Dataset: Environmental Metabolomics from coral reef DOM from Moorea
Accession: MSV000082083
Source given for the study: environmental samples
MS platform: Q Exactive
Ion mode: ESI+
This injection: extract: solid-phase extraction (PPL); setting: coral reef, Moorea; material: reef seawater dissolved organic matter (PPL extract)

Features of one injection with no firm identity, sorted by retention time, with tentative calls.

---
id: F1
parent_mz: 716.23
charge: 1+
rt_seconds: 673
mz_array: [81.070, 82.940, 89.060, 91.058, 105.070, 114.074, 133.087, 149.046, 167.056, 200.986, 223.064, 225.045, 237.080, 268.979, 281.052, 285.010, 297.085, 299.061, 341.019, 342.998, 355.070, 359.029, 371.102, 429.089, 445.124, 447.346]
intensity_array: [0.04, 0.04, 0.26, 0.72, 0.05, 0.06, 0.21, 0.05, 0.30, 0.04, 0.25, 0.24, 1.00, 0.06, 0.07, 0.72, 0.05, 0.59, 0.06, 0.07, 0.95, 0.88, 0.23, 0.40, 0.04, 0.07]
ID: Likely siloxane background ion.

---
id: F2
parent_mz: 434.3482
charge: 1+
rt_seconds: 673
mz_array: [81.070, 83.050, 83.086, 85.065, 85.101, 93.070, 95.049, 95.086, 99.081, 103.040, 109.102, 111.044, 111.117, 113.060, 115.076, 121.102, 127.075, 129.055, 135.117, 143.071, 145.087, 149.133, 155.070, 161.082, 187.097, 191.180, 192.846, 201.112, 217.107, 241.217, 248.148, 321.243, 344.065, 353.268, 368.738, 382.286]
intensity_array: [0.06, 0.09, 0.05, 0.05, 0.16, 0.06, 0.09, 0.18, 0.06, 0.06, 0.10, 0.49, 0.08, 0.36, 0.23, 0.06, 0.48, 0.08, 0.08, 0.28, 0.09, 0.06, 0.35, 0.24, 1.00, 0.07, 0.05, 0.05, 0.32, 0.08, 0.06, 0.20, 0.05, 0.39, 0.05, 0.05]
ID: Small ions: 155.070 C8H11O3+, 143.071 C7H11O3+, 135.117 C10H15+, 129.055 C6H9O3+, 127.075 C7H11O2+, 121.102 C9H13+, 115.076 C6H11O2+, 113.060 C6H9O2+, 111.117 C8H15+, 111.044 C6H7O2+, 109.102 C8H13+, 99.081 C6H11O+, 95.086 C7H11+, 95.049 C6H7O+, 93.070 C7H9+, 85.101 C6H13+, 83.086 C6H11+, 83.050 C5H7O+, 81.070 C6H9+.

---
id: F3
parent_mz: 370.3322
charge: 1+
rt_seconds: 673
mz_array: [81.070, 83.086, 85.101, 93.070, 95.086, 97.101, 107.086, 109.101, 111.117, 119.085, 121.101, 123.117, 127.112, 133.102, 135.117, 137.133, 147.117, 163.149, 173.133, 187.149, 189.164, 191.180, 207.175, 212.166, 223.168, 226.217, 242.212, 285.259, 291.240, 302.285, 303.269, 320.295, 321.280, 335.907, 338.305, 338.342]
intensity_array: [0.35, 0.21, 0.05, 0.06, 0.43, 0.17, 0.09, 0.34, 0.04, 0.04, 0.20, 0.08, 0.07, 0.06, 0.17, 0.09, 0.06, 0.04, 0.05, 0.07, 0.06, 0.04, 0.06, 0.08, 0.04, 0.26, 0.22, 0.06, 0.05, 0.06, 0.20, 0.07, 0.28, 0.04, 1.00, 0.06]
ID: Small ions: 147.117 C11H15+, 135.117 C10H15+, 127.112 C8H15O+, 123.117 C9H15+, 121.101 C9H13+, 109.101 C8H13+, 107.086 C8H11+, 97.101 C7H13+, 95.086 C7H11+, 93.070 C7H9+, 83.086 C6H11+, 81.070 C6H9+.

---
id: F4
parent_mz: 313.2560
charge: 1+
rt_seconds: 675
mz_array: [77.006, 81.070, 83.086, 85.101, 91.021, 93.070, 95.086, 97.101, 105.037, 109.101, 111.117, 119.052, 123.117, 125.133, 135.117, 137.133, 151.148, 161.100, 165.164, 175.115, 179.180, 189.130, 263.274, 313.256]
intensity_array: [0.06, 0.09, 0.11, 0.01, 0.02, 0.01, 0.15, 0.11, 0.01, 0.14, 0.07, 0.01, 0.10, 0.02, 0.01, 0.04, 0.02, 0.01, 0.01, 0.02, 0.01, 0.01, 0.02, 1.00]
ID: Small ions: 165.164 C12H21+, 151.148 C11H19+, 137.133 C10H17+, 125.133 C9H17+, 123.117 C9H15+, 111.117 C8H15+, 109.101 C8H13+, 97.101 C7H13+, 95.086 C7H11+, 93.070 C7H9+, 85.101 C6H13+, 83.086 C6H11+, 81.070 C6H9+.

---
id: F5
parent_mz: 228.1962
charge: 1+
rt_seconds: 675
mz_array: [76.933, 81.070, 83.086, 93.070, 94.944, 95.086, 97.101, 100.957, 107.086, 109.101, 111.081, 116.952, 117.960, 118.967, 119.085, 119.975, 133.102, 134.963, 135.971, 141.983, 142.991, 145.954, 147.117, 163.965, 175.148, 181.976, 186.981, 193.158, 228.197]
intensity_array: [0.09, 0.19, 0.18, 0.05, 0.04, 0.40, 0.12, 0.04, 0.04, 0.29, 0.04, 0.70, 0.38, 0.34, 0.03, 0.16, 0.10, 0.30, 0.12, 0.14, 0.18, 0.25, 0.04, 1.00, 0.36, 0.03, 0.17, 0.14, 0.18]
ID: Small ions: 109.101 C8H13+, 97.101 C7H13+, 95.086 C7H11+, 83.086 C6H11+, 81.070 C6H9+.

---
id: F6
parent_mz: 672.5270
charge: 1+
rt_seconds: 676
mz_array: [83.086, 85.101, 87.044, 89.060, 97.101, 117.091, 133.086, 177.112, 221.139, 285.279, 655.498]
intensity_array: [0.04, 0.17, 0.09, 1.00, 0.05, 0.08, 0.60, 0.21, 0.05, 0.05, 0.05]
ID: Small ions: 133.086 C6H13O3+, 117.091 C6H13O2+, 97.101 C7H13+, 89.060 C4H9O2+, 87.044 C4H7O2+, 85.101 C6H13+. Often a marker: 133.086 (polyethylene glycol unit), 89.060 (polyethylene glycol unit); isomers are possible.

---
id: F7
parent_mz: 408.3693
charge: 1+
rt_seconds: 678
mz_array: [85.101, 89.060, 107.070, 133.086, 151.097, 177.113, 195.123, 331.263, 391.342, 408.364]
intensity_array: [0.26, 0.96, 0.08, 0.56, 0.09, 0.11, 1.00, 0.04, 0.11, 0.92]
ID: Small ions: 151.097 C6H15O4+, 133.086 C6H13O3+, 107.070 C4H11O3+, 89.060 C4H9O2+, 85.101 C6H13+. Often a marker: 133.086 (polyethylene glycol unit), 89.060 (polyethylene glycol unit); isomers are possible.

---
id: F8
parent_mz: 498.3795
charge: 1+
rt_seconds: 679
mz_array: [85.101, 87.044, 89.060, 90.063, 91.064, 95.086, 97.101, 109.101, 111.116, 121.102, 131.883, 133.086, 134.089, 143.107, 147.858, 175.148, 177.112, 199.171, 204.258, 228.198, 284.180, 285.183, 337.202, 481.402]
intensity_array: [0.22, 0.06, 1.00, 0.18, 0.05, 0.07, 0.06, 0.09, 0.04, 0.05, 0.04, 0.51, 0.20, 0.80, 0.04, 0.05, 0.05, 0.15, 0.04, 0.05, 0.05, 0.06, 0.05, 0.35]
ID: Small ions: 143.107 C8H15O2+, 133.086 C6H13O3+, 109.101 C8H13+, 97.101 C7H13+, 95.086 C7H11+, 89.060 C4H9O2+, 87.044 C4H7O2+, 85.101 C6H13+. Often a marker: 133.086 (polyethylene glycol unit), 89.060 (polyethylene glycol unit); isomers are possible.

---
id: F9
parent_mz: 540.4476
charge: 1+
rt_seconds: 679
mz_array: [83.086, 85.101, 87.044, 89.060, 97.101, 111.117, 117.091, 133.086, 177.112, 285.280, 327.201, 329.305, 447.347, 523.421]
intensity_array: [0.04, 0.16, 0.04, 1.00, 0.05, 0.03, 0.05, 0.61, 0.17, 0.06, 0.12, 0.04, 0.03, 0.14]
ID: Small ions: 133.086 C6H13O3+, 117.091 C6H13O2+, 89.060 C4H9O2+, 85.101 C6H13+. Often a marker: 133.086 (polyethylene glycol unit), 89.060 (polyethylene glycol unit); isomers are possible.

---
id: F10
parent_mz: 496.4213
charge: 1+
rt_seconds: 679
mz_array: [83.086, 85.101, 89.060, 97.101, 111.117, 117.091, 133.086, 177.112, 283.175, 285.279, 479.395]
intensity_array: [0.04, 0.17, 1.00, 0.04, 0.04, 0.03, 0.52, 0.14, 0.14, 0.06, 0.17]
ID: Small ions: 133.086 C6H13O3+, 89.060 C4H9O2+, 85.101 C6H13+. Often a marker: 133.086 (polyethylene glycol unit), 89.060 (polyethylene glycol unit); isomers are possible.

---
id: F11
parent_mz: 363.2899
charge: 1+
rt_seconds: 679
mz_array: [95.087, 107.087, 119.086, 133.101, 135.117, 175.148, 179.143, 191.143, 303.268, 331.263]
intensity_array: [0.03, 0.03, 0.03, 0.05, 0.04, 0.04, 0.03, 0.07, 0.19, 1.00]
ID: No confident match or formula.

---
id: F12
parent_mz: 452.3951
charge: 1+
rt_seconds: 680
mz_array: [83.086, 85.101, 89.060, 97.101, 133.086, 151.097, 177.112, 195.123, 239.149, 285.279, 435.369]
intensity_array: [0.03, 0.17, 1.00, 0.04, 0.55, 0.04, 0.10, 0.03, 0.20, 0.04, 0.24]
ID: Small ions: 133.086 C6H13O3+, 89.060 C4H9O2+, 85.101 C6H13+. Often a marker: 133.086 (polyethylene glycol unit), 89.060 (polyethylene glycol unit); isomers are possible.

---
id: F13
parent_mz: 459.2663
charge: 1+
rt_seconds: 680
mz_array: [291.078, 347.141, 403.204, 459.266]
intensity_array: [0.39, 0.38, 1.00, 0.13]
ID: Not annotated.

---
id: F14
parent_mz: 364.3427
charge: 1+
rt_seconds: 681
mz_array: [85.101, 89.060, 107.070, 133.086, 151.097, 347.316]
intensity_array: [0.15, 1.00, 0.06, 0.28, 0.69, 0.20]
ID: Small ions: 151.097 C6H15O4+, 133.086 C6H13O3+, 107.070 C4H11O3+, 89.060 C4H9O2+, 85.101 C6H13+. Often a marker: 133.086 (polyethylene glycol unit), 89.060 (polyethylene glycol unit); isomers are possible.

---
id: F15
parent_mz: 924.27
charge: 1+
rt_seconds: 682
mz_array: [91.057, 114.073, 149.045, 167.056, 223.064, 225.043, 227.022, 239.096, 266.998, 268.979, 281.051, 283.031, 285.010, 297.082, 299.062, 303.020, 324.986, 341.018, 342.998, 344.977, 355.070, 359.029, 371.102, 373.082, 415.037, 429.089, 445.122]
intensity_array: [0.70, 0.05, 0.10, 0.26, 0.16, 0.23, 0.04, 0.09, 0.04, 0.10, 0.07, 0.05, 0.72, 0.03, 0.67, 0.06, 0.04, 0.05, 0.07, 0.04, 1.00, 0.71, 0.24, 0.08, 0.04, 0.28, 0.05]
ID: Likely siloxane background ion.
